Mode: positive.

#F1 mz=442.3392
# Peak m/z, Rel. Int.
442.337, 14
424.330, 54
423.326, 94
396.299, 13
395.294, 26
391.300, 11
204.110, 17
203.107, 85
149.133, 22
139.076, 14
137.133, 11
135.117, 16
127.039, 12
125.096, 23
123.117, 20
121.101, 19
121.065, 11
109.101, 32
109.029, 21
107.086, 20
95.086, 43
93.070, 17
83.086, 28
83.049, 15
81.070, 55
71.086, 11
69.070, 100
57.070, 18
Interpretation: Ion formula probably C29H45O3+. The selected precursor is its M+1 isotope peak. It comes off at 525 s.

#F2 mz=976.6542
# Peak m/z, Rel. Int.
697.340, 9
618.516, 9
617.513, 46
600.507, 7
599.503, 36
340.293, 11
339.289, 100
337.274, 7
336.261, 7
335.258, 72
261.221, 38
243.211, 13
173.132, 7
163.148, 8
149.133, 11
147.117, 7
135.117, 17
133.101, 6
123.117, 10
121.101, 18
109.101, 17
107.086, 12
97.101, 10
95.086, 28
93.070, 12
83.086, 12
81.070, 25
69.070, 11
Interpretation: By mass alone: 173.132 C13H17+, 163.148 C12H19+, 149.133 C11H17+, 147.117 C11H15+, 135.117 C10H15+, 133.101 C10H13+, 123.117 C9H15+, 109.101 C8H13+, 107.086 C8H11+, 97.101 C7H13+, 95.086 C7H11+, 93.070 C7H9+, 83.086 C6H11+, 81.070 C6H9+, 69.070 C5H9+. It comes off at 530 s.

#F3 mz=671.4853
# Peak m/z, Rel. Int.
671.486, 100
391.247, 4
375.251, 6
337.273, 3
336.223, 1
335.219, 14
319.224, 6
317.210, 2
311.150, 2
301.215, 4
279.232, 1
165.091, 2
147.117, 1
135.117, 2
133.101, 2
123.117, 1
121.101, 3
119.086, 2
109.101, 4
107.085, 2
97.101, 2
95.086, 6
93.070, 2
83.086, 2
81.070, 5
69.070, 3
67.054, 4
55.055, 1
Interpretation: Ion formula probably C39H68NaO7+. It comes off at 533 s.
Peak assignments: 55.055: C4H7+ | 67.054: C5H7+ | 69.070: C5H9+ | 81.070: C6H9+ | 83.086: C6H11+ | 93.070: C7H9+ | 95.086: C7H11+ | 97.101: C7H13+ | 107.085: C8H11+ | 109.101: C8H13+ | 119.086: C9H11+ | 123.117: C9H15+ | 133.101: C10H13+ | 135.117: C10H15+ | 147.117: C11H15+ | 165.091: C10H13O2+ | 279.232: C18H31O2+ | 311.150: C16H23O6+ | 317.210: C18H30NaO3+ | 319.224: C18H32NaO3+ | 335.219: C18H32NaO4+ | 337.273: C21H37O3+ | 375.251: C21H36NaO4+ | 671.486: C39H68NaO7+ (precursor)

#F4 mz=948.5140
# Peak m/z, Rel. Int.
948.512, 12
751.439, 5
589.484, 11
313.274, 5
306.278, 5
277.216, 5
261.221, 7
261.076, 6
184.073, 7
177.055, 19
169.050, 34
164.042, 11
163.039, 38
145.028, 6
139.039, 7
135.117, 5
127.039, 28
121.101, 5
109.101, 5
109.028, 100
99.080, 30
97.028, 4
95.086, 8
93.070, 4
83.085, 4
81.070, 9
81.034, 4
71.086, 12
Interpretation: By mass alone: 169.050 C8H9O4+, 139.039 C7H7O3+, 135.117 C10H15+, 127.039 C6H7O3+, 109.101 C8H13+, 109.028 C6H5O2+, 99.080 C6H11O+, 95.086 C7H11+, 81.070 C6H9+, 71.086 C5H11+. It comes off at 536 s.

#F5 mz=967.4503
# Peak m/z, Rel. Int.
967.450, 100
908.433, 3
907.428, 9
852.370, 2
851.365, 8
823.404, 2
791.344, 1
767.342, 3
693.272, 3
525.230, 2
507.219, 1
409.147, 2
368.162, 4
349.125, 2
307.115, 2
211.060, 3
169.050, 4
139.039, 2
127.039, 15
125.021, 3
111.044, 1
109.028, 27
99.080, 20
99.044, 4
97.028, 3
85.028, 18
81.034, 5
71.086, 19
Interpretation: Ion formula probably C46H72NaO20+. It comes off at 528 s.
Peak assignments: 71.086: C5H11+ | 81.034: C5H5O+ | 85.028: C4H5O2+ | 97.028: C5H5O2+ | 99.044: C5H7O2+ | 99.080: C6H11O+ | 109.028: C6H5O2+ | 111.044: C6H7O2+ | 125.021: C4H6NaO3+ | 127.039: C6H7O3+ | 139.039: C7H7O3+ | 169.050: C8H9O4+ | 211.060: C10H11O5+ | 307.115: C14H20NaO6+ | 349.125: C16H22NaO7+ | 368.162: C22H24O5+• | 409.147: C18H26NaO9+ | 507.219: C24H36NaO10+ | 693.272: C32H46NaO15+ | 791.344: C38H56NaO16+ | 851.365: C40H60NaO18+ | 907.428: C44H68NaO18+ loss of C2H4O2 | 967.450: C46H72NaO20+ (precursor)

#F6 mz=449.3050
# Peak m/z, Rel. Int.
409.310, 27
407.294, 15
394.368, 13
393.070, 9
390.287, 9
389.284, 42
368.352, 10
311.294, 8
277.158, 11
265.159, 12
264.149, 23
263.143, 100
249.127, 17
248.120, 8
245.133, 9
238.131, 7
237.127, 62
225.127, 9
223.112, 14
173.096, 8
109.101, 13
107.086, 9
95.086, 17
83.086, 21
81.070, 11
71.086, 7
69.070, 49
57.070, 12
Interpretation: Ion formula probably C30H41O3+. It comes off at 527 s.
Peak assignments: 57.070: C4H9+ | 69.070: C5H9+ | 71.086: C5H11+ | 81.070: C6H9+ | 83.086: C6H11+ | 95.086: C7H11+ | 107.086: C8H11+ | 109.101: C8H13+ | 173.096: C12H13O+ | 223.112: C16H15O+ | 225.127: C16H17O+ | 237.127: C17H17O+ | 245.133: C19H17+ | 249.127: C18H17O+ | 263.143: C19H19O+ | 265.159: C19H21O+ | 277.158: C20H21O+ | 389.284: C28H37O+ loss of C2H4O2 | 407.294: C28H39O2+ loss of C2H2O

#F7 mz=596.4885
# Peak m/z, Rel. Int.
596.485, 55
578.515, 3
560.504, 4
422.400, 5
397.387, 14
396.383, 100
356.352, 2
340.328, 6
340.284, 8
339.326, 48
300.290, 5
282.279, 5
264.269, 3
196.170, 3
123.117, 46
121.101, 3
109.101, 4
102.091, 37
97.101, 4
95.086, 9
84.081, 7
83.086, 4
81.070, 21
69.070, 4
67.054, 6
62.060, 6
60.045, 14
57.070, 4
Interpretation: Ion C35H66NO6+, likely [M+H]+ of C35H65NO6; structure open. Likely class: Fatty Acyls. It comes off at 527 s.
Peak assignments: 57.070: C4H9+ | 60.045: C2H6NO+ | 62.060: C2H8NO+ | 67.054: C5H7+ | 69.070: C5H9+ | 81.070: C6H9+ | 83.086: C6H11+ | 84.081: C5H10N+ | 95.086: C7H11+ | 97.101: C7H13+ | 102.091: C5H12NO+ | 123.117: C9H15+ | 282.279: C18H36NO+ | 300.290: C18H38NO2+ | 339.326: C22H43O2+ | 340.284: C20H38NO3+ | 396.383: C25H50NO2+ | 422.400: C27H52NO2+ | 596.485: C35H66NO6+ (precursor)
Chance of each structure for C35H65NO6 [M+H]+: CCCCCCCCCCCCCCCCCCCC(=O)OCCN1C(C)(C)CC(OC(=O)CCC(=O)O)CC1(C)C (in silico) 0.15 | not listed 0.85

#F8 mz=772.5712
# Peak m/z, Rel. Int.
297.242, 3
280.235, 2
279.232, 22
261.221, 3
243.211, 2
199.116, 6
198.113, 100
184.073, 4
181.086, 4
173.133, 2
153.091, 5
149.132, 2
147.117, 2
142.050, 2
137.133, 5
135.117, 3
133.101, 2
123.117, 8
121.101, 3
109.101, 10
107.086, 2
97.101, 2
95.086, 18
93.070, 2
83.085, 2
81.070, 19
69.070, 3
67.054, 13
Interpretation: By mass alone: 123.117 C9H15+, 109.101 C8H13+, 95.086 C7H11+, 81.070 C6H9+, 67.054 C5H7+. It comes off at 530 s.

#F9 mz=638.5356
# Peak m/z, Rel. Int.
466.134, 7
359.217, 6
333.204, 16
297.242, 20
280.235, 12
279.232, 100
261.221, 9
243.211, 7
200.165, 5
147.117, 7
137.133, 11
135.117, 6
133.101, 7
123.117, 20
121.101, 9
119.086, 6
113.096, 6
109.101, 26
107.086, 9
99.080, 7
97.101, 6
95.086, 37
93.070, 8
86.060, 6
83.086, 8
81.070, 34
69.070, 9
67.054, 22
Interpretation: Ion formula probably C38H72NO6+. A better scan would help confirm this. It comes off at 532 s.
Peak assignments: 67.054: C5H7+ | 69.070: C5H9+ | 81.070: C6H9+ | 83.086: C6H11+ | 86.060: C4H8NO+ | 93.070: C7H9+ | 95.086: C7H11+ | 97.101: C7H13+ | 99.080: C6H11O+ | 107.086: C8H11+ | 109.101: C8H13+ | 113.096: C7H13O+ | 119.086: C9H11+ | 123.117: C9H15+ | 133.101: C10H13+ | 135.117: C10H15+ | 137.133: C10H17+ | 147.117: C11H15+ | 200.165: C11H22NO2+ | 243.211: C18H27+ | 261.221: C18H29O+ | 279.232: C18H31O2+ | 297.242: C18H33O3+

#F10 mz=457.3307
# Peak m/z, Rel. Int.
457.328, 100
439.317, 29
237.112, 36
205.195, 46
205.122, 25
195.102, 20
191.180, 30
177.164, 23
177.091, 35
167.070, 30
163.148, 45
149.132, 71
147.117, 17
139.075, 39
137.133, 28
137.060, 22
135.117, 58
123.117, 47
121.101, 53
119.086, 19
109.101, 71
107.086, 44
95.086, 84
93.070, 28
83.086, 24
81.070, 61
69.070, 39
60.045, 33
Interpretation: By mass alone: 163.148 C12H19+, 149.132 C11H17+, 147.117 C11H15+, 137.133 C10H17+, 135.117 C10H15+, 123.117 C9H15+, 119.086 C9H11+, 109.101 C8H13+, 107.086 C8H11+, 95.086 C7H11+, 93.070 C7H9+, 83.086 C6H11+, 81.070 C6H9+, 69.070 C5H9+, 60.045 C2H6NO+. It comes off at 535 s.

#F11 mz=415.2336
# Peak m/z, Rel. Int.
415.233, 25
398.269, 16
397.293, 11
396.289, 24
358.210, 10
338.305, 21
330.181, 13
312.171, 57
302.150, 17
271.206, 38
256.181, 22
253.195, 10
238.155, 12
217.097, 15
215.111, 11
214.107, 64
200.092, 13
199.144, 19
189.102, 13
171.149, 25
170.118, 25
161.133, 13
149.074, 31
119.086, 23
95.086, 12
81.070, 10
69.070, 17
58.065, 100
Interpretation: Tentatively Tentoxin, CC(C)CC1NC(=O)C(C)N(C)C(=O)CNC(=O)C(=Cc2ccccc2)N(C)C1=O or a related isomer (C22H30N4O4, [M+H]+). Likely class: Carboxylic acids and derivatives. It comes off at 533 s.
Peak assignments: 58.065: C3H8N+ | 69.070: C5H9+ | 81.070: C6H9+ | 95.086: C7H11+ | 119.086: C9H11+ | 161.133: C12H17+ | 170.118: C9H16NO2+ | 171.149: C9H19N2O+ | 189.102: C11H13N2O+ | 199.144: C10H19N2O2+ | 200.092: C9H14NO4+ | 214.107: C10H16NO4+ | 217.097: C12H13N2O2+ | 238.155: C12H20N3O2+ | 253.195: C19H25+ | 256.181: C16H22N3+ | 271.206: C19H27O+ | 302.150: C16H20N3O3+ | 312.171: C18H22N3O2+ | 330.181: C18H24N3O3+ loss of C4H7NO | 415.233: C22H31N4O4+ (precursor)
Chance of each structure for C22H30N4O4 [M+H]+: Tentoxin, CC(C)CC1NC(=O)C(C)N(C)C(=O)CNC(=O)C(=Cc2ccccc2)N(C)C1=O 0.67 | CC(C)CC1NC(=O)C(=Cc2ccccc2)N(C)C(=O)CNC(=O)C(C)N(C)C1=O 0.03 | not listed 0.30

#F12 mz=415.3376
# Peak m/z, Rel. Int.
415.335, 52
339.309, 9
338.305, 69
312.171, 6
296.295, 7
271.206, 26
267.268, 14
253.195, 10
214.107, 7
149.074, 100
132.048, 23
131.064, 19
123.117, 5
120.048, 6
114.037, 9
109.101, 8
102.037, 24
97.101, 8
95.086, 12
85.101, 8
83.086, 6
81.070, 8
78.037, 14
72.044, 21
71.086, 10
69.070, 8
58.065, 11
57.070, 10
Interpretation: Ion formula probably C23H47N2O2S+. It comes off at 524 s.
Peak assignments: 57.070: C4H9+ | 58.065: C3H8N+ | 69.070: C5H9+ | 71.086: C5H11+ | 72.044: C3H6NO+ | 78.037: C2H8NS+ | 81.070: C6H9+ | 83.086: C6H11+ | 85.101: C6H13+ | 95.086: C7H11+ | 97.101: C7H13+ | 102.037: C4H8NS+ | 109.101: C8H13+ | 114.037: C5H8NS+ | 120.048: C4H10NOS+ | 123.117: C9H15+ | 131.064: C5H11N2S+ | 132.048: C5H10NOS+ | 149.074: C5H13N2OS+ | 267.268: C18H35O+ | 296.295: C19H38NO+ | 338.305: C21H40NO2+ loss of C2H7NS | 415.335: C23H47N2O2S+ (precursor)
Chance of each structure for C23H46N2O2S [M+H]+: CCCCCCCCCCCCCCCCCC(=O)NCCC(=O)NCCS (in silico) 0.13 | not listed 0.87

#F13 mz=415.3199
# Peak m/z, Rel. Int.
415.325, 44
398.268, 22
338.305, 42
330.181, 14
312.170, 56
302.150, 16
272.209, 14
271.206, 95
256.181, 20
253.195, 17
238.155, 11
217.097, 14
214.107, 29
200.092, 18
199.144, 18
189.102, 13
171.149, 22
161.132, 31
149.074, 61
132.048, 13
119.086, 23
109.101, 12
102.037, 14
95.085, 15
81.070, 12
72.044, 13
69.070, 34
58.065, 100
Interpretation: Ion C27H43O3+, likely [M+H]+ of C27H42O3; structure open. Much of the strong signal is not assigned to this ion. It comes off at 530 s.

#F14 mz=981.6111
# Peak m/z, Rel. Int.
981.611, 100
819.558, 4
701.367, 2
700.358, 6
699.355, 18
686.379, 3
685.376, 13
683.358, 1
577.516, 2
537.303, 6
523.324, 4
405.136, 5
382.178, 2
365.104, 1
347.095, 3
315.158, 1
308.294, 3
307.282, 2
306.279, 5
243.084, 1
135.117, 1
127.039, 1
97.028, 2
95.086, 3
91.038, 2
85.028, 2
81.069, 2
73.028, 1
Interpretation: Precursor loses C6H10O5 to 819.558. By mass alone: 135.117 C10H15+, 127.039 C6H7O3+, 97.028 C5H5O2+, 95.086 C7H11+, 85.028 C4H5O2+. It comes off at 532 s.

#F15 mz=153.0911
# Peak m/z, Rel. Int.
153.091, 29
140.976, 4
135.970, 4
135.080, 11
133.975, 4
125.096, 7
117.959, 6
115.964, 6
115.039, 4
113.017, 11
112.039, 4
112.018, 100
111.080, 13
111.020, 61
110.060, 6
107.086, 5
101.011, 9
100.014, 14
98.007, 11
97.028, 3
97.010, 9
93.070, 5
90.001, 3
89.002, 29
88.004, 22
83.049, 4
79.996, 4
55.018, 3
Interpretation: The ion is C9H13O2+. A better scan would help confirm this. Much of the strong signal is not assigned to this ion. It comes off at 525 s.

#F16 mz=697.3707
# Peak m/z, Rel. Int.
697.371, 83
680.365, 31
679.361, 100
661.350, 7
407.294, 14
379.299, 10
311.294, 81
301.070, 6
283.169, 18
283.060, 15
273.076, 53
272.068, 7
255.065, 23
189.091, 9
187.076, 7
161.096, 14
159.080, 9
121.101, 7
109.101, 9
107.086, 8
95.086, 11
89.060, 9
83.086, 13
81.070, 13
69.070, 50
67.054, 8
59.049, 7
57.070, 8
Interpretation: Precursor loses H2O to 679.361. Tentative formulas, best first: C41H54NaO8+ (score 0.62, explains 94%); C38H53N2O10+ (score 0.22, explains 100%). If right, neutral C41H54O8, [M+Na]+. Under C41H54NaO8+: main product ions: 679.361 C41H52NaO7+, 407.294 C28H39O2+, 379.299 C27H39O+, 311.294 C20H39O2+, 301.070 C16H13O6+, 283.169 C19H23O2+, 283.060 C16H11O5+, 273.076 C15H13O5+, 255.065 C15H11O4+, 189.091 C12H13O2+, 187.076 C12H11O2+, 161.096 C11H13O+, 159.080 C11H11O+, 109.101 C8H13+, 107.086 C8H11+, 95.086 C7H11+, 83.086 C6H11+, 81.070 C6H9+, 69.070 C5H9+, 67.054 C5H7+, 59.049 C3H7O+, 57.070 C4H9+. It comes off at 535 s.

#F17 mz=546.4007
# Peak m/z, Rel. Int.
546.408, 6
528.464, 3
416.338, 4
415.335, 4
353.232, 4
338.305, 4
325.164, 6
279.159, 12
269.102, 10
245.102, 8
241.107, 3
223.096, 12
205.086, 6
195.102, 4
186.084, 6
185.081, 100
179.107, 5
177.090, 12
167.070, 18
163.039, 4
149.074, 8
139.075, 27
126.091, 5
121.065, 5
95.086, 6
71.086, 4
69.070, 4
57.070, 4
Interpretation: Ion formula probably C29H57N2O5S+. The selected precursor is its M+1 isotope peak. It comes off at 535 s.

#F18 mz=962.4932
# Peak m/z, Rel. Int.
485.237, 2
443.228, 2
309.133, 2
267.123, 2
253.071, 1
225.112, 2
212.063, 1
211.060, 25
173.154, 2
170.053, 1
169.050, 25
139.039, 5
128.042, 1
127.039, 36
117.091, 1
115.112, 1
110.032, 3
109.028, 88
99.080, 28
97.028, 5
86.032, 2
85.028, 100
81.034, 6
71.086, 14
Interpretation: Ion formula probably C46H76NO20+. It comes off at 528 s.
Peak assignments: 71.086: C5H11+ | 81.034: C5H5O+ | 85.028: C4H5O2+ | 97.028: C5H5O2+ | 99.080: C6H11O+ | 109.028: C6H5O2+ | 127.039: C6H7O3+ | 139.039: C7H7O3+ | 169.050: C8H9O4+ | 211.060: C10H11O5+

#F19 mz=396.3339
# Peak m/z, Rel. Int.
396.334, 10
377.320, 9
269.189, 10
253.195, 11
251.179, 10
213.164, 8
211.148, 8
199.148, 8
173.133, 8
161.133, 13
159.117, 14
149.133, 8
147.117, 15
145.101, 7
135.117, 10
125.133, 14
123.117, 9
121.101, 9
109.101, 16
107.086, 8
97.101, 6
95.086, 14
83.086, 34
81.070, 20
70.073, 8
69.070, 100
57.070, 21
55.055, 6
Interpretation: Ion formula probably C28H43O+. The selected precursor is its M+1 isotope peak. It comes off at 525 s.

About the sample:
Species: Alternaria
Acquired on: Q Exactive
Study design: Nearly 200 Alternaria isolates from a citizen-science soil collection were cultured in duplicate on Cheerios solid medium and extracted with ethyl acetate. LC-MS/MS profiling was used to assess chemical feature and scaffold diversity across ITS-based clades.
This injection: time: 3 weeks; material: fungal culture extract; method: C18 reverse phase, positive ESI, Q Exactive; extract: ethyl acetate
Dataset: Chemical and Genetic Fungal Diversity
